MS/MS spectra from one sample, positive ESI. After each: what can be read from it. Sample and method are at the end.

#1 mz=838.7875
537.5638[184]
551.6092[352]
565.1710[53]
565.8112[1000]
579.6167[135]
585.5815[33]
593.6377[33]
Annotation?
Tentative composition C52H104NO6+. Some main peaks are unassigned, so the spectrum may be mixed. RT 1713 s.

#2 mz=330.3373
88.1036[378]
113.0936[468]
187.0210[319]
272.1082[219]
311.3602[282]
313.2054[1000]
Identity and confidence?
Tentative composition C20H44NO2+. Some main peaks are unassigned, so the spectrum may be mixed. RT 1719 s.

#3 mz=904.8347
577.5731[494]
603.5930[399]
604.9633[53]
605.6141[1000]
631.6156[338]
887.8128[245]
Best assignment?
Tentative composition C57H110NO6+. RT 1719 s.

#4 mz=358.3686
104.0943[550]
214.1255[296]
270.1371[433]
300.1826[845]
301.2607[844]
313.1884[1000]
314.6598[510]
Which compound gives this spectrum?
Tentative composition C22H48NO2+. Some main peaks are unassigned, so the spectrum may be mixed. RT 1721 s.

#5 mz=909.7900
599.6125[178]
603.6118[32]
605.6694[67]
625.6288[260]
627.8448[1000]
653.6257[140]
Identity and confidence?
The ion is C57H106NaO6+. This scan alone may not settle the call. RT 1721 s.

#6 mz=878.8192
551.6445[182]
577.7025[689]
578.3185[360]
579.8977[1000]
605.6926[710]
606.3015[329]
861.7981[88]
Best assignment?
The ion is C55H108NO6+. This scan alone may not settle the call. Some main peaks are unassigned, so the spectrum may be mixed. RT 1721 s.

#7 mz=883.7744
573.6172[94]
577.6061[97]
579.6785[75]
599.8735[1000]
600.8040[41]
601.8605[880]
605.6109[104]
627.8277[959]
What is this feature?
The ion is C55H104NaO6+. This scan alone may not settle the call. Some main peaks are unassigned, so the spectrum may be mixed. RT 1722 s.

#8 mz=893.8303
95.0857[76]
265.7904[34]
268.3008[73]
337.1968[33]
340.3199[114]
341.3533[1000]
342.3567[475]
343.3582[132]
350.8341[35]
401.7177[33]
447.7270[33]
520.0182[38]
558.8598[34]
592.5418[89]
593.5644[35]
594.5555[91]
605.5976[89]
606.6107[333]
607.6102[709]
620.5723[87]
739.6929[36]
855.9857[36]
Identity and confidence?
Tentative composition C55H109N2O6+. This ion alone may not settle the call. RT 1726 s.

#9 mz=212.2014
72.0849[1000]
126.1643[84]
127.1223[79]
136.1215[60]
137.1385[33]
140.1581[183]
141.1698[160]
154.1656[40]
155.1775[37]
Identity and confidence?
Tentative composition C13H26NO+. This scan alone may not settle the call. Some main peaks are unassigned, so the spectrum may be mixed. RT 1726 s.

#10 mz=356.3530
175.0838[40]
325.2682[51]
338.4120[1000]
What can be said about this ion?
The ion is C22H46NO2+. Some main peaks are unassigned, so the spectrum may be mixed. RT 1727 s.

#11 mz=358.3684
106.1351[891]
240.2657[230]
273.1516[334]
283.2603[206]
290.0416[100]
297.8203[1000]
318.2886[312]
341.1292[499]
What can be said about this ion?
Tentative composition C22H48NO2+. This scan alone may not settle the call. Some main peaks are unassigned, so the spectrum may be mixed. RT 1729 s.

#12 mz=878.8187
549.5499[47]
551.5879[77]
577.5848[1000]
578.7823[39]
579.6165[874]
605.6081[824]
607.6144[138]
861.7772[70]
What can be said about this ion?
The ion is C55H108NO6+. This scan alone may not settle the call. RT 1729 s.

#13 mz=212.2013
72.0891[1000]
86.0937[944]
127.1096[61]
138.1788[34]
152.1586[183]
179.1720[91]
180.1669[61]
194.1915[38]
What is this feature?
Tentative composition C13H26NO+. This scan alone may not settle the call. Some main peaks are unassigned, so the spectrum may be mixed. RT 1734 s.

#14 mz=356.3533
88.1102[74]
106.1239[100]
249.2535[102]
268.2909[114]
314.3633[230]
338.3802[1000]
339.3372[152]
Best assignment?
Tentative composition C22H46NO2+. Some main peaks are unassigned, so the spectrum may be mixed. RT 1736 s.

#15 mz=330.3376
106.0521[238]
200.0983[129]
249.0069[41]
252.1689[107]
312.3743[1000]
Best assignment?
Tentative composition C20H44NO2+. Some main peaks are unassigned, so the spectrum may be mixed. RT 1736 s.

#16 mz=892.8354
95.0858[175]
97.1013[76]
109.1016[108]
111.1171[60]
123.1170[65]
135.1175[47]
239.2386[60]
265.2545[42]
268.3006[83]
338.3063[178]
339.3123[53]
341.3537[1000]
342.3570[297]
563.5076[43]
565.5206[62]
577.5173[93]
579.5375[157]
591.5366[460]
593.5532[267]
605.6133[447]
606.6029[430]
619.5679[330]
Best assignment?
The ion is C56H110NO6+. RT 1736 s.

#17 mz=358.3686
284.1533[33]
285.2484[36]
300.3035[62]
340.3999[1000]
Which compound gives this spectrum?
Tentative composition C22H48NO2+. RT 1738 s.

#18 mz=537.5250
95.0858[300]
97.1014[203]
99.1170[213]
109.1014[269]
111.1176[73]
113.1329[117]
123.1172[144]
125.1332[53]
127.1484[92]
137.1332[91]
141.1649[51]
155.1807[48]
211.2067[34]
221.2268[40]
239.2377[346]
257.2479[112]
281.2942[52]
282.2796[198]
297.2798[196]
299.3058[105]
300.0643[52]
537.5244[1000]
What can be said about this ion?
By mass alone: 137.1332 C10H17+, 127.1484 C9H19+, 123.1172 C9H15+, 113.1329 C8H17+, 109.1014 C8H13+, 99.1170 C7H15+, 97.1014 C7H13+, 95.0858 C7H11+. Ranked ion formulas (unconfirmed): C35H69O3+ 0.68. The first would be C35H68O3 as [M+H]+. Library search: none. RT 1742 s.

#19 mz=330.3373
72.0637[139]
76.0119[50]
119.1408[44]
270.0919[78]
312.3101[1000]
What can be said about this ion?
Tentative composition C20H44NO2+. Some main peaks are unassigned, so the spectrum may be mixed. RT 1745 s.

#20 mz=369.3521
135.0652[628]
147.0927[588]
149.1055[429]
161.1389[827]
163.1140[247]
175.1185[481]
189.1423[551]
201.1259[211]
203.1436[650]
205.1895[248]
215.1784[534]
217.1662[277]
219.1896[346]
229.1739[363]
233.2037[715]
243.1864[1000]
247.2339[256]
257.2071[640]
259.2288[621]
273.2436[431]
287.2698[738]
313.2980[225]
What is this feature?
Tentative composition C27H45+. This scan alone may not settle the call. Some main peaks are unassigned, so the spectrum may be mixed. RT 1745 s.

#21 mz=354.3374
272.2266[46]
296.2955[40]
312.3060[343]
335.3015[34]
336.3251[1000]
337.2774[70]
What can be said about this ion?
Tentative composition C22H44NO2+. RT 1746 s.

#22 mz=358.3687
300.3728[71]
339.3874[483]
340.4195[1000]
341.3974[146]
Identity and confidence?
Tentative composition C22H48NO2+. Some main peaks are unassigned, so the spectrum may be mixed. RT 1747 s.

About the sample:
Source: Homo sapiens
Mass spectrometer: LTQ Orbitrap Velos
Preparation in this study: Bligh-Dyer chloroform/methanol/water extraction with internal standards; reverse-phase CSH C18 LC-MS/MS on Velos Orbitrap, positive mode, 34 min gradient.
Material: cells
Strain: HEK293T
Time: 48 h
Treatment: viral protein NSP2 plasmid
Data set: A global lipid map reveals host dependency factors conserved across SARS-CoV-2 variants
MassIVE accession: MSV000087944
